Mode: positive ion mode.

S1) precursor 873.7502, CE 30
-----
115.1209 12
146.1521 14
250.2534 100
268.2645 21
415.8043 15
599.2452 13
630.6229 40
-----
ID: Tentatively the lipid HexCer 44:1;O3 (C50H97NO9, [M+NH4]+). RT 17.9 min.

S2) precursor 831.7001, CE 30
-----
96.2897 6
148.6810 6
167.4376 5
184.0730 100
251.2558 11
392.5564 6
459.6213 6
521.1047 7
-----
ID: Likely the lipid PC O-40:1 (C48H96NO7P, [M+H]+). What was isolated is the M+1 isotope of that ion. RT 17.9 min.

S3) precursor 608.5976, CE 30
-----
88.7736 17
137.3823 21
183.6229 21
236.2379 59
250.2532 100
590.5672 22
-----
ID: Likely the lipid Cer 39:1;O2 (C39H77NO3, [M+H]+). RT 18.0 min.

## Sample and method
Species: Caenorhabditis elegans
MS platform: Thermo Orbitrap ID-X Tribrid
Genotype: wild type
Method: positive mode lipidomics, C18
Material: whole worms (day 1 adults)
Time: day 1 adult
Medium: NGM plates with OP50, 51 mM NaCl
This injection: sample source: C.Elegans tissue
Data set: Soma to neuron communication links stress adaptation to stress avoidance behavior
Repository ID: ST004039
